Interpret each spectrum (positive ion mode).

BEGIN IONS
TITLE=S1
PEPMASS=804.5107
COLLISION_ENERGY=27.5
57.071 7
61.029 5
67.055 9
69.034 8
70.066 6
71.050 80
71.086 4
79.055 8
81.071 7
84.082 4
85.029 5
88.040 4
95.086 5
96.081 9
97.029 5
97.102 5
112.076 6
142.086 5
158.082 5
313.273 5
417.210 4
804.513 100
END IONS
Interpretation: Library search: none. No formula scored well. Small ions: 158.082 C7H12NO3+, 142.086 C7H12NO2+, 112.076 C6H10NO+, 97.102 C7H13+, 97.029 C5H5O2+, 96.081 C6H10N+, 95.086 C7H11+, 88.040 C3H6NO2+.

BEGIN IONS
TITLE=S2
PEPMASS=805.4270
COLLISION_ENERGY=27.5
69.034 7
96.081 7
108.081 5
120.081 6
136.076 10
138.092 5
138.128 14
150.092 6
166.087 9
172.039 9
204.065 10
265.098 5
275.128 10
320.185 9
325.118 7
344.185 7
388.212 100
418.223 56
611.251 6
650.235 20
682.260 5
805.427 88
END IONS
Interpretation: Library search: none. No formula scored well. Small ions: 166.087 C9H12NO2+, 150.092 C9H12NO+, 138.128 C9H16N+, 138.092 C8H12NO+, 136.076 C8H10NO+, 120.081 C8H10N+, 108.081 C7H10N+, 96.081 C6H10N+, 69.034 C4H5O+.

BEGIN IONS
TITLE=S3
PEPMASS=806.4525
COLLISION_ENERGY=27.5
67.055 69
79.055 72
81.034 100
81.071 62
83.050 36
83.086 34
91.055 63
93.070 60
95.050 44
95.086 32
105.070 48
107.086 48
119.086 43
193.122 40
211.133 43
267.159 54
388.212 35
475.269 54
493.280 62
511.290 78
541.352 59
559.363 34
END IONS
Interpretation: Ion formula probably C39H68NO16+. (p = 0.77).
Peak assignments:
  511.290: C27H43O9+
  493.280: C27H41O8+
  388.212: C22H30NO5+
  267.159: C15H23O4+
  211.133: C12H19O3+
  193.122: C12H17O2+
  119.086: C9H11+
  107.086: C8H11+
  105.070: C8H9+
  95.086: C7H11+
  95.050: C6H7O+
  93.070: C7H9+
  91.055: C7H7+
  83.086: C6H11+
  83.050: C5H7O+
  81.071: C6H9+
  81.034: C5H5O+
  79.055: C6H7+
  67.055: C5H7+

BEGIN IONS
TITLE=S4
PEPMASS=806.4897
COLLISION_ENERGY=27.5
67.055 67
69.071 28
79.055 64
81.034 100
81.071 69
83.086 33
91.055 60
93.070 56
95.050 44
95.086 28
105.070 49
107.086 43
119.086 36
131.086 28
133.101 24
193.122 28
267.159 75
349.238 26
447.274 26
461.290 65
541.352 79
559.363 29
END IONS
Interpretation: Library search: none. No formula scored well. Small ions: 133.101 C10H13+, 131.086 C10H11+, 119.086 C9H11+, 107.086 C8H11+, 105.070 C8H9+, 95.086 C7H11+, 95.050 C6H7O+, 93.070 C7H9+, 91.055 C7H7+. Possible markers: 91.055 (benzyl or tropylium).

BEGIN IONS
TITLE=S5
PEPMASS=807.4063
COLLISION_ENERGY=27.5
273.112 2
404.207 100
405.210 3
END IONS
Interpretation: Ion formula probably C44H59N2O12+. (p = 0.80).
Peak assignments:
  404.207: C22H30NO6+

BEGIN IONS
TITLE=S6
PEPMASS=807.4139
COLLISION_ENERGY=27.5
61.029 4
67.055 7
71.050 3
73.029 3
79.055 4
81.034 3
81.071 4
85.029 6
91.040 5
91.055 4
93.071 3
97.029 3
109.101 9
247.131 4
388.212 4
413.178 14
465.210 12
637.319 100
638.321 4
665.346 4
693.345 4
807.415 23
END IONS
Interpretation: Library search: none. No formula scored well. Small ions: 109.101 C8H13+, 91.040 C3H7O3+, 85.029 C4H5O2+.

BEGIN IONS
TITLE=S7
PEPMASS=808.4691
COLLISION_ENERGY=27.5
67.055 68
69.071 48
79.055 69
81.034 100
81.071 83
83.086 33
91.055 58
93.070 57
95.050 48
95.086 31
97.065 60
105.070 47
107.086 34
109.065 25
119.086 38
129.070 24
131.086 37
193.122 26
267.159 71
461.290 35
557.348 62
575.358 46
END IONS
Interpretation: Ion formula probably C39H70NO16+. (p = 0.56).
Peak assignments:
  267.159: C15H23O4+
  193.122: C12H17O2+
  131.086: C10H11+
  129.070: C10H9+
  119.086: C9H11+
  109.065: C7H9O+
  107.086: C8H11+
  105.070: C8H9+
  97.065: C6H9O+
  95.086: C7H11+
  95.050: C6H7O+
  93.070: C7H9+
  91.055: C7H7+
  83.086: C6H11+
  81.071: C6H9+
  81.034: C5H5O+
  79.055: C6H7+
  69.071: C5H9+
  67.055: C5H7+

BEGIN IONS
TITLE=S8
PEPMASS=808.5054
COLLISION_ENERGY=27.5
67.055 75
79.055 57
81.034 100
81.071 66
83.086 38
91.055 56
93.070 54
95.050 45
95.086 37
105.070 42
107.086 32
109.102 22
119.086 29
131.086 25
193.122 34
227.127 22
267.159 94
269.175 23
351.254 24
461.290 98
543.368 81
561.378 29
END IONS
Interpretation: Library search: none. No formula scored well. Small ions: 131.086 C10H11+, 119.086 C9H11+, 109.102 C8H13+, 107.086 C8H11+, 105.070 C8H9+, 95.086 C7H11+, 95.050 C6H7O+, 93.070 C7H9+, 91.055 C7H7+, 83.086 C6H11+. Possible markers: 91.055 (benzyl or tropylium).

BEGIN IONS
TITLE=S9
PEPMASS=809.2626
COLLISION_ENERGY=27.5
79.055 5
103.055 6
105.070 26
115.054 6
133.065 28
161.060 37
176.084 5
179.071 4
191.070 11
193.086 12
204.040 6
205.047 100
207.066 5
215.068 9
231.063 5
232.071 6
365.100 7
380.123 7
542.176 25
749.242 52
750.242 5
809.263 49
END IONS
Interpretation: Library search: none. No formula scored well. Mass differences fit C2H4O2 to 749.242. Small ions: 115.054 C9H7+, 105.070 C8H9+, 103.055 C8H7+.

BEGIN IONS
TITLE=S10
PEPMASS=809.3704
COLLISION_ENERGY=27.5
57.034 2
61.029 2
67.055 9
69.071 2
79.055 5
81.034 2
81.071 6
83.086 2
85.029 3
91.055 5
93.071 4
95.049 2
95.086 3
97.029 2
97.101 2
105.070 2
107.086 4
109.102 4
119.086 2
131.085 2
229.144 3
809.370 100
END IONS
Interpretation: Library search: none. No formula scored well. Small ions: 131.085 C10H11+, 119.086 C9H11+, 109.102 C8H13+, 107.086 C8H11+, 105.070 C8H9+, 97.101 C7H13+, 97.029 C5H5O2+, 95.086 C7H11+, 95.049 C6H7O+, 91.055 C7H7+, 83.086 C6H11+. Possible markers: 91.055 (benzyl or tropylium).

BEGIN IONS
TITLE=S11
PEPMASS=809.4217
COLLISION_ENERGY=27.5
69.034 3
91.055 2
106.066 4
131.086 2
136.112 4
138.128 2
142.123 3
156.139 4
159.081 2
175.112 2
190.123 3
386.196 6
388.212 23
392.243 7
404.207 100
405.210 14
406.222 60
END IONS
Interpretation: Ion formula probably C44H61N2O12+. (p = 0.61).
Peak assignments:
  406.222: C22H32NO6+
  404.207: C22H30NO6+
  392.243: C22H34NO5+
  388.212: C22H30NO5+
  386.196: C22H28NO5+
  156.139: C9H18NO+
  136.112: C9H14N+
  106.066: C7H8N+

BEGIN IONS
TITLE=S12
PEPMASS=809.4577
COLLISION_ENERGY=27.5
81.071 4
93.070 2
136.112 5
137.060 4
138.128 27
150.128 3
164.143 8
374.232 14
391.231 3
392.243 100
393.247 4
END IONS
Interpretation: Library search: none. No formula scored well. Small ions: 164.143 C11H18N+, 138.128 C9H16N+.

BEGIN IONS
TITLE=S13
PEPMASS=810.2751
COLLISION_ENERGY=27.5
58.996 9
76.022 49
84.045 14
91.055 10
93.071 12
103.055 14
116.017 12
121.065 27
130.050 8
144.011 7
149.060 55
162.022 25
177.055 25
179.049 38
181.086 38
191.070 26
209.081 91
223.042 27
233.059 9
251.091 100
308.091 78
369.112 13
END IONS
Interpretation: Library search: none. No formula scored well. Small ions: 130.050 C5H8NO3+, 121.065 C8H9O+, 103.055 C8H7+, 91.055 C7H7+, 84.045 C4H6NO+.

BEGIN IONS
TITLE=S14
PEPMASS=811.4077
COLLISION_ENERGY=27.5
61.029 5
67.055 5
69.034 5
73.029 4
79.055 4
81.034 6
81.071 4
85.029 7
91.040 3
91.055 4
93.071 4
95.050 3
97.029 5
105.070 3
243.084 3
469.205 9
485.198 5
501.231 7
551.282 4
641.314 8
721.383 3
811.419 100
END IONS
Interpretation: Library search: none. No formula scored well. Small ions: 105.070 C8H9+, 97.029 C5H5O2+, 91.055 C7H7+, 91.040 C3H7O3+. Possible markers: 91.055 (benzyl or tropylium).

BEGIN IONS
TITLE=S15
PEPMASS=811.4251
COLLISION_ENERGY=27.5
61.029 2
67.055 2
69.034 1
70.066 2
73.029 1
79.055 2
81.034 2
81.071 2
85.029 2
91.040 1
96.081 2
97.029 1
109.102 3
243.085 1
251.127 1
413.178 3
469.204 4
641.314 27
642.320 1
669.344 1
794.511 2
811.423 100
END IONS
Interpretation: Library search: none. No formula scored well. Small ions: 109.102 C8H13+, 96.081 C6H10N+.

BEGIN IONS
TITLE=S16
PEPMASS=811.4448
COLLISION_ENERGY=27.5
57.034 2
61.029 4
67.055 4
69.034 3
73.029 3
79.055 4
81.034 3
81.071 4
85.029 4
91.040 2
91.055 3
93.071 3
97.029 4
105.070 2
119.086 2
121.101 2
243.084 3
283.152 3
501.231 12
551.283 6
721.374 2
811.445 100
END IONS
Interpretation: Ion formula probably C40H68NaO15+. (p = 0.56).
Peak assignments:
  811.445: C40H68NaO15+ (precursor)
  551.283: C27H44NaO10+
  501.231: C22H38NaO11+
  283.152: C13H24NaO5+
  243.084: C9H16NaO6+
  121.101: C9H13+
  119.086: C9H11+
  105.070: C8H9+
  97.029: C5H5O2+
  93.071: C7H9+
  91.055: C7H7+
  91.040: C3H7O3+
  85.029: C4H5O2+
  81.071: C6H9+
  81.034: C5H5O+
  79.055: C6H7+
  73.029: C3H5O2+
  69.034: C4H5O+
  67.055: C5H7+
  61.029: C2H5O2+
  57.034: C3H5O+

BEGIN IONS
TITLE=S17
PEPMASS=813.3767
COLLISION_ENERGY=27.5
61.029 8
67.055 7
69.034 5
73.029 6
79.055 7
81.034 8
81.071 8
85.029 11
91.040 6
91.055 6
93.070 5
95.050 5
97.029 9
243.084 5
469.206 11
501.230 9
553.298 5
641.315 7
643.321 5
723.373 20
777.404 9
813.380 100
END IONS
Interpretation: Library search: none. No formula scored well. Small ions: 97.029 C5H5O2+, 93.070 C7H9+.

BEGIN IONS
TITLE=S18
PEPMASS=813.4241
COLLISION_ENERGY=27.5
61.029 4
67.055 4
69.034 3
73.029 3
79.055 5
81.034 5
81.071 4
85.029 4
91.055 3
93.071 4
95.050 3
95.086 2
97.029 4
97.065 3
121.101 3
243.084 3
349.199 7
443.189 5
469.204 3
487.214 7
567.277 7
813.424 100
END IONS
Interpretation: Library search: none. No formula scored well. Small ions: 121.101 C9H13+, 97.029 C5H5O2+, 95.050 C6H7O+.

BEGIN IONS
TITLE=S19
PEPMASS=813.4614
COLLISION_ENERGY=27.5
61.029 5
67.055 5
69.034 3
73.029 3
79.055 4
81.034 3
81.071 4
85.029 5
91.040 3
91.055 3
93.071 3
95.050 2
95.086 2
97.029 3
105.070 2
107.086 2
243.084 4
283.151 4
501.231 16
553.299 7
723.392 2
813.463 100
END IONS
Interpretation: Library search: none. No formula scored well. Small ions: 107.086 C8H11+, 105.070 C8H9+, 95.050 C6H7O+, 91.055 C7H7+, 91.040 C3H7O3+, 79.055 C6H7+. Possible markers: 91.055 (benzyl or tropylium).

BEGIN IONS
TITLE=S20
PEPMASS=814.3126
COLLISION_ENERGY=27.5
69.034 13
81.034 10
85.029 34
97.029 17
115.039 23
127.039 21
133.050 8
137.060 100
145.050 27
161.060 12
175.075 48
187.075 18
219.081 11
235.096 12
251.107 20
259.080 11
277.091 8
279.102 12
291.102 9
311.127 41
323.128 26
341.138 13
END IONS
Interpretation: Ion formula probably C37H52NO19+. (p = 0.60).
Peak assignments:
  341.138: C20H21O5+
  323.128: C20H19O4+
  311.127: C19H19O4+
  291.102: C19H15O3+
  279.102: C18H15O3+
  277.091: C11H17O8+
  259.080: C11H15O7+
  251.107: C17H15O2+
  235.096: C13H15O4+
  219.081: C16H11O+
  187.075: C12H11O2+
  175.075: C11H11O2+
  161.060: C10H9O2+
  145.050: C6H9O4+
  137.060: C8H9O2+
  133.050: C5H9O4+
  127.039: C6H7O3+
  115.039: C5H7O3+
  97.029: C5H5O2+
  85.029: C4H5O2+
  81.034: C5H5O+
  69.034: C4H5O+

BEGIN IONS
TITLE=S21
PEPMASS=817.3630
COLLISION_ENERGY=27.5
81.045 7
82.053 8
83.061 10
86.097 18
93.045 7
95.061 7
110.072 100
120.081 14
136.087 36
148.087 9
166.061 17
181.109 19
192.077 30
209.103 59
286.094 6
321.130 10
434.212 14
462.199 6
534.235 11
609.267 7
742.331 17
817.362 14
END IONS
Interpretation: Ion formula probably C39H49N10O10+. (p = 0.58).
Peak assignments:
  817.362: C39H49N10O10+ (precursor)
  742.331: C37H44N9O8+ (loss of C2H5NO2)
  286.094: C13H12N5O3+
  209.103: C9H13N4O2+
  192.077: C9H10N3O2+
  181.109: C8H13N4O+
  166.061: C7H8N3O2+
  148.087: C8H10N3+
  136.087: C7H10N3+
  120.081: C8H10N+
  110.072: C5H8N3+
  95.061: C5H7N2+
  93.045: C5H5N2+
  86.097: C5H12N+
  83.061: C4H7N2+
  81.045: C4H5N2+

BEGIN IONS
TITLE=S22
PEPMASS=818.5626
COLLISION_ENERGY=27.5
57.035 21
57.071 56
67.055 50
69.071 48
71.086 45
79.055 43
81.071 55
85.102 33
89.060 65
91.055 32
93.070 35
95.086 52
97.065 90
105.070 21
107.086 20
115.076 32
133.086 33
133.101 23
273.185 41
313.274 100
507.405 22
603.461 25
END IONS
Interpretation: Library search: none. No formula scored well. Small ions: 133.101 C10H13+, 133.086 C6H13O3+, 115.076 C6H11O2+, 107.086 C8H11+, 105.070 C8H9+, 97.065 C6H9O+, 95.086 C7H11+, 93.070 C7H9+, 89.060 C4H9O2+. Possible markers: 133.086 (polyethylene glycol unit), 89.060 (polyethylene glycol unit).

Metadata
Organism listed for the study: Stemona japonica
MS platform: Q Exactive
Dataset: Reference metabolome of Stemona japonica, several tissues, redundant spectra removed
